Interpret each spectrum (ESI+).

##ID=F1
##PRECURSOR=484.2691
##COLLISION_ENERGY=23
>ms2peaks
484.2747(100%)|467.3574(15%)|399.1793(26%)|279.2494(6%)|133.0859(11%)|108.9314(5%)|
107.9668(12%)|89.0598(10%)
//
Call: No annotation. tR 13.9 min.

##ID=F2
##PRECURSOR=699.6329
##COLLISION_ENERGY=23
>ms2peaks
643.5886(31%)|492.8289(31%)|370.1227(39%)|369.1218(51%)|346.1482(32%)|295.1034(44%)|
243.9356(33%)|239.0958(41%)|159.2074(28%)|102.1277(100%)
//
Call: Composition C42H84NO6+; not identified further. The selected precursor is its M+1 isotope peak. tR 13.9 min.

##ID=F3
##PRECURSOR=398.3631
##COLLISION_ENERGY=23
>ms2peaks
398.3636(100%) [C24H48NO3+ precursor]|380.3525(82%) [C24H46NO2+ (H2O lost)]|323.2942(12%) [C21H39O2+ (C3H9NO lost)]|307.1549(7%)|298.1629(7%)|156.1465(16%)|
155.1430(10%) [C10H19O+]|137.0161(7%)|134.1176(86%) [C6H16NO2+]|127.1116(21%) [C8H15O+]|116.1069(63%) [C6H14NO+]|98.0195(7%)|
81.0697(11%) [C6H9+]|68.9753(6%)|58.0445(7%)|57.0699(14%) [C4H9+]
//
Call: A weak lead: FA 18:1 amide of diisopropanolamine, C24H47NO3, [M+H]+. The spectrum may be mixed. tR 13.9 min.

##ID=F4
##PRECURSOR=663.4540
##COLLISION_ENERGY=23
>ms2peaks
663.4529(34%) [C42H64O4P+ precursor]|608.3976(3%)|607.3906(100%) [C38H56O4P+ (C4H8 lost)]|551.3278(95%) [C34H48O4P+ (C8H16 lost)]|551.2878(2%)|495.2651(24%) [C30H40O4P+ (C12H24 lost)]|
381.3570(9%)|380.3515(20%)|215.0469(3%)|110.0845(2%)|88.0921(3%)|71.0803(2%)
//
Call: [M+H]+ of C42H63O4P, probably Tris(2,4-di-tert-butylphenyl)phosphate, CC(C)(C)c1ccc(OP(=O)(Oc2ccc(C(C)(C)C)cc2C(C)(C)C)Oc2ccc(C(C)(C)C)cc2C(C)(C)C)c(C(C)(C)C)c1. Class: Organic phosphoric acids and derivatives. tR 13.9 min.
Ranked candidates for C42H63O4P [M+H]+: Tris(2,4-di-tert-butylphenyl)phosphate, CC(C)(C)c1ccc(OP(=O)(Oc2ccc(C(C)(C)C)cc2C(C)(C)C)Oc2ccc(C(C)(C)C)cc2C(C)(C)C)c(C(C)(C)C)c1, p=0.78 | other, p=0.22

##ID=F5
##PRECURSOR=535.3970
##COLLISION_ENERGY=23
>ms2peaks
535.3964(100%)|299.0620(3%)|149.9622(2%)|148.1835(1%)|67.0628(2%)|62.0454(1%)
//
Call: Best ion formula, uncertain: C30H56NaO6+. This ion alone may not settle the call. tR 13.9 min.

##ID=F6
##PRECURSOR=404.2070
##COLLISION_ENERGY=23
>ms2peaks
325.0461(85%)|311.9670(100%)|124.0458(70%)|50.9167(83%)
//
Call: Composition C22H30NO6+; not identified further. A better scan would help confirm this. Much of the strong signal is not assigned to this ion. tR 13.9 min.

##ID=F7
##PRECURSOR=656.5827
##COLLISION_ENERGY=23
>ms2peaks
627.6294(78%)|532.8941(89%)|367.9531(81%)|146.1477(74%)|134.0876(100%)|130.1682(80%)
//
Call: Best ion formula, uncertain: C39H78NO6+. A better scan would help confirm this. Much of the strong signal is not assigned to this ion. tR 13.9 min.

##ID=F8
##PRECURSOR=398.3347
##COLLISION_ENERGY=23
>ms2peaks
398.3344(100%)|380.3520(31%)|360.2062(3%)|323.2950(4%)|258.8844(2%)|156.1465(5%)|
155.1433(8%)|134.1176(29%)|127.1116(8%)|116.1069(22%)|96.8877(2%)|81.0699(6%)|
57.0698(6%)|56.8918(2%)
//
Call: Composition C24H45O4+; not identified further. The selected precursor is its M+1 isotope peak. tR 13.8 min.

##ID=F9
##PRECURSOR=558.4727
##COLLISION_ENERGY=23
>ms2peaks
541.3978(22%)|509.8145(17%)|449.5404(15%)|397.3303(100%) [C24H45O4+ (C8H19NO2 lost)]|369.3002(54%) [C22H41O4+ (C10H23NO2 lost)]|274.0565(16%)|
227.9355(14%)|177.1124(15%)|93.8795(18%)|89.0598(39%)
//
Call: Best ion formula, uncertain: C32H64NO6+. tR 13.8 min.

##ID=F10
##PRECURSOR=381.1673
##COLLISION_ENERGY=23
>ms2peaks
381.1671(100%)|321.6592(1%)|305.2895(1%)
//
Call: Best ion formula, uncertain: C21H26NaO5+. This ion alone may not settle the call. tR 13.9 min.

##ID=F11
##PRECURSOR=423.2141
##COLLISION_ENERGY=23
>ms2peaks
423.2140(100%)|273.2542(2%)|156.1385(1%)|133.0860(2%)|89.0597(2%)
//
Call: Best ion formula, uncertain: C24H32NaO5+. This ion alone may not settle the call. tR 13.9 min.

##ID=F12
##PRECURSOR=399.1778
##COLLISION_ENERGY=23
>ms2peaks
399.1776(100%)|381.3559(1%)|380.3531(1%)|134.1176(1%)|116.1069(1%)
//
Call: Best ion formula, uncertain: C21H28NaO6+. This ion alone may not settle the call. tR 13.8 min.

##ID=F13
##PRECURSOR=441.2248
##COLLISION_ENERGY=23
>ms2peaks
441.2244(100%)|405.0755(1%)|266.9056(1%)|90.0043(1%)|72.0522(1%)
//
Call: Best ion formula, uncertain: C24H34NaO6+. A better scan would help confirm this. tR 13.9 min.

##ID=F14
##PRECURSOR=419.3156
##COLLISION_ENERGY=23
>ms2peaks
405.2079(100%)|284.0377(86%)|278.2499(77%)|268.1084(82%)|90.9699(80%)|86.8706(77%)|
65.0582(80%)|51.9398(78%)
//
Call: Best ion formula, uncertain: C26H43O4+. A better scan would help confirm this. Much of the strong signal is not assigned to this ion. tR 13.9 min.

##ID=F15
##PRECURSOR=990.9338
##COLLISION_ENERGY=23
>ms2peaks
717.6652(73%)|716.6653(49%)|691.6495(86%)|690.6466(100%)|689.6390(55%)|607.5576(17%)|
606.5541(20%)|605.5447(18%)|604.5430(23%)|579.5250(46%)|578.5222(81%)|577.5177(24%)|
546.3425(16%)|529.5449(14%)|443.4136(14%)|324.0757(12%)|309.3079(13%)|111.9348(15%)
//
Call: Best ion formula, uncertain: C63H122NO6+. The selected precursor is its M+2 isotope peak. tR 13.9 min.

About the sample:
Species: Homo sapiens
MS platform: Thermo Orbitrap Exploris 240
Preparation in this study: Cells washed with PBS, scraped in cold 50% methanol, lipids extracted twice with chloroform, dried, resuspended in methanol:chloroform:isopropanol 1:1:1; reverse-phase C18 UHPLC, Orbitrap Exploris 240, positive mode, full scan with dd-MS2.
Treatment: mock infection
Time: 24 hours post infection
Material: cultured fibroblast cells
Strain: HFF-hTERT fibroblasts
Sample: infection status: Uninfected
Study: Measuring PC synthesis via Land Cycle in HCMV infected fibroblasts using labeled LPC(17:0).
